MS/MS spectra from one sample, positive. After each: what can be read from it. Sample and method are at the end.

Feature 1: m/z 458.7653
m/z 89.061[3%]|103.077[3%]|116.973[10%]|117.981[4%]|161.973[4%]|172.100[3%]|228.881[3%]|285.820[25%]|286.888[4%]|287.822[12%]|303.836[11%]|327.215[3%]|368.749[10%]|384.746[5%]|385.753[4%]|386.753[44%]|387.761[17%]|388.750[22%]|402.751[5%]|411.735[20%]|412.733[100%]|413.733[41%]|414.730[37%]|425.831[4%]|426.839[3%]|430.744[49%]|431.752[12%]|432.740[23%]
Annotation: Likely inorganic or metal-containing ion. Confidence 0.80. It comes off at 10.9 min.

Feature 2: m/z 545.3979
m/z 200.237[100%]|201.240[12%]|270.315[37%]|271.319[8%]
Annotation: Tentative formulas, best first: C32H53N2O5+ (score 0.11, explains 70%). It comes off at 10.9 min.

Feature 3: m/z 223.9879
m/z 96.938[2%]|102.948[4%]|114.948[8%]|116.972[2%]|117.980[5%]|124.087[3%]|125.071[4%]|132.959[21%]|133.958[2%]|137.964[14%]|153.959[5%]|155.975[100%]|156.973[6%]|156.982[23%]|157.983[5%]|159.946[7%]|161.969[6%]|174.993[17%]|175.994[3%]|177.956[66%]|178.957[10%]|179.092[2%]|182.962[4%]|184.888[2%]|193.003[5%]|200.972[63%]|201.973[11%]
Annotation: Likely inorganic or metal-containing ion. Confidence 0.80. It comes off at 10.8 min.

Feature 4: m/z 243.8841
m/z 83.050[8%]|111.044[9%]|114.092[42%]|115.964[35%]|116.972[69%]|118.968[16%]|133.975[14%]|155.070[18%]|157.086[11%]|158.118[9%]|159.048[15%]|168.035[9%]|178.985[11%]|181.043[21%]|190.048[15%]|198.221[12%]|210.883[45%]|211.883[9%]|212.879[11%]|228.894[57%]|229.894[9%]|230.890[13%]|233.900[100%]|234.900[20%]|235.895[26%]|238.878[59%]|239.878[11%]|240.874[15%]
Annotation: Likely inorganic or metal-containing ion. Confidence 0.80. It comes off at 10.9 min.

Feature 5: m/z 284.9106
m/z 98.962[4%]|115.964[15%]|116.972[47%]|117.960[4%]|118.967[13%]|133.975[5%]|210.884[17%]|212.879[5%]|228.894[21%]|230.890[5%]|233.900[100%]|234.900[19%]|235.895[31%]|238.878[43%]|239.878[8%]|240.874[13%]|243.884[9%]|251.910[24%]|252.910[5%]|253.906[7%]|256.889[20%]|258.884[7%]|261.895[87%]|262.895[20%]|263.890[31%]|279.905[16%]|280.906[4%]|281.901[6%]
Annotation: Likely inorganic or metal-containing ion. Confidence 0.80. It comes off at 10.9 min.

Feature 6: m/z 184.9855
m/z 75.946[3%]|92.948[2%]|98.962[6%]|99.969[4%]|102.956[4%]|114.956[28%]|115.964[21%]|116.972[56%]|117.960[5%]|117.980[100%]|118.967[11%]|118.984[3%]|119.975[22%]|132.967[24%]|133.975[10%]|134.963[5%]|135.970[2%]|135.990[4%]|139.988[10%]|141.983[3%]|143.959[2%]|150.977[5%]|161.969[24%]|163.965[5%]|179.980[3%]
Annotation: Likely inorganic or metal-containing ion. Confidence 0.80. It comes off at 10.9 min.

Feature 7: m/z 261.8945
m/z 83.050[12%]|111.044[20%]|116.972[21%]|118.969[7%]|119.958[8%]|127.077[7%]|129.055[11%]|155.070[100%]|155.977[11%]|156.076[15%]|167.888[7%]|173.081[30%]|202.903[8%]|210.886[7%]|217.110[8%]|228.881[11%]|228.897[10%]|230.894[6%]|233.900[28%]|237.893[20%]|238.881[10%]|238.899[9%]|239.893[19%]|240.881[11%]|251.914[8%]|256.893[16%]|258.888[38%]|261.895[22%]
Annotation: Likely inorganic or metal-containing ion. Confidence 0.80. It comes off at 10.9 min.

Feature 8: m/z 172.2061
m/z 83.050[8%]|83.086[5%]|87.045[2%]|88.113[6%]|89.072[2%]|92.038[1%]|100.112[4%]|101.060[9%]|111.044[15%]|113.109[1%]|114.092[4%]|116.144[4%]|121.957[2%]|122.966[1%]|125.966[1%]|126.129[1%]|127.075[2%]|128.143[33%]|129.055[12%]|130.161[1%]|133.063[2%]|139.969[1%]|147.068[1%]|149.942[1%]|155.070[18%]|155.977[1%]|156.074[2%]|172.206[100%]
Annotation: Ion formula probably C11H26N+. A better scan would help confirm this. It comes off at 10.9 min.

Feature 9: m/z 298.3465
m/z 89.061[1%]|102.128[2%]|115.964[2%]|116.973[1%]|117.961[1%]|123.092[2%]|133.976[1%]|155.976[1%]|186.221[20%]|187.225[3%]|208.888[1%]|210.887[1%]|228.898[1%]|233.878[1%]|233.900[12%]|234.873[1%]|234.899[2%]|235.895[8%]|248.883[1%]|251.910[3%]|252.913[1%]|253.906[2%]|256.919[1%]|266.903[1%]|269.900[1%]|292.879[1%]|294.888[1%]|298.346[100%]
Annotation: Ion formula probably C20H44N+. It comes off at 10.9 min.

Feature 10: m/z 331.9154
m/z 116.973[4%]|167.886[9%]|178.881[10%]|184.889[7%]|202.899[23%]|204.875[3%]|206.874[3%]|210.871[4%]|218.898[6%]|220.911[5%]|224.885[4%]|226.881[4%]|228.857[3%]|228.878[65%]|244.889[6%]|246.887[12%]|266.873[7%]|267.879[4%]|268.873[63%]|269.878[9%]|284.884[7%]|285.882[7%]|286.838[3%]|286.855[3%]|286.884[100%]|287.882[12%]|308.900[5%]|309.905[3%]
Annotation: Likely inorganic or metal-containing ion. Confidence 0.80. It comes off at 10.9 min.

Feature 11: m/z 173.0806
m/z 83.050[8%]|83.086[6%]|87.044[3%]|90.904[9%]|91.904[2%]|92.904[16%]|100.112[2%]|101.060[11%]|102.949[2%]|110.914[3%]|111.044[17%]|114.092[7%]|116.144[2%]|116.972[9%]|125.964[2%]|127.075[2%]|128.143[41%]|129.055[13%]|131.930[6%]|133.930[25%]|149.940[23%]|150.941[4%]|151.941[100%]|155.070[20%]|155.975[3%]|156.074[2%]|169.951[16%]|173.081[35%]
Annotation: Composition C8H13O4+; not identified further. A better scan would help confirm this. Much of the strong signal is not assigned to this ion. It comes off at 10.9 min.

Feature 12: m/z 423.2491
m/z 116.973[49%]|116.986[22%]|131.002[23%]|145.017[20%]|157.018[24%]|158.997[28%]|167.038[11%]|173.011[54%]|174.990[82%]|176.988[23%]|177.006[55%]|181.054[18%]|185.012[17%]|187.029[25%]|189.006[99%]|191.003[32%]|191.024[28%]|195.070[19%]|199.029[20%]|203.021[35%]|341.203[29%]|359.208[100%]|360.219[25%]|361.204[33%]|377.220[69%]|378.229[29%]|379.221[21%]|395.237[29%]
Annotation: Neutral losses: CH3NO to 378.229. It comes off at 10.9 min.

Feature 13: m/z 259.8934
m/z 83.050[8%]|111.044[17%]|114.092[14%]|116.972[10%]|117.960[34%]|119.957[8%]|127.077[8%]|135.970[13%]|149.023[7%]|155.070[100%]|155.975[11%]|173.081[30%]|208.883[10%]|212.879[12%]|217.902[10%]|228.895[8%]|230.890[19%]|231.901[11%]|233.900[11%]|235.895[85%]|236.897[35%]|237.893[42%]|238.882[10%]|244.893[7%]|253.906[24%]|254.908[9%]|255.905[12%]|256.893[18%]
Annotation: Likely inorganic or metal-containing ion. Confidence 0.80. It comes off at 10.9 min.

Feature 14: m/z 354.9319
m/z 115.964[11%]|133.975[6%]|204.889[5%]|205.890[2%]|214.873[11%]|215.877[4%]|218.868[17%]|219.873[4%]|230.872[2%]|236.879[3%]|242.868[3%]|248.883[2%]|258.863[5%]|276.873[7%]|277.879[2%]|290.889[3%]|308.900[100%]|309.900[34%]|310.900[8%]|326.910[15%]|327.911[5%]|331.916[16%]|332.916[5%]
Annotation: Likely inorganic or metal-containing ion. Confidence 0.80. It comes off at 10.9 min.

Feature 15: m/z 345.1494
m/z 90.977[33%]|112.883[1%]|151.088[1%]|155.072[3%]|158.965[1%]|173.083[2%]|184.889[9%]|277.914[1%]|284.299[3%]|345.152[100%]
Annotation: Ion formula probably C14H26NaO8+. This ion alone may not settle the call. It comes off at 10.8 min.

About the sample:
Sample origin: Homo sapiens
Instrument: Q Exactive
Preparation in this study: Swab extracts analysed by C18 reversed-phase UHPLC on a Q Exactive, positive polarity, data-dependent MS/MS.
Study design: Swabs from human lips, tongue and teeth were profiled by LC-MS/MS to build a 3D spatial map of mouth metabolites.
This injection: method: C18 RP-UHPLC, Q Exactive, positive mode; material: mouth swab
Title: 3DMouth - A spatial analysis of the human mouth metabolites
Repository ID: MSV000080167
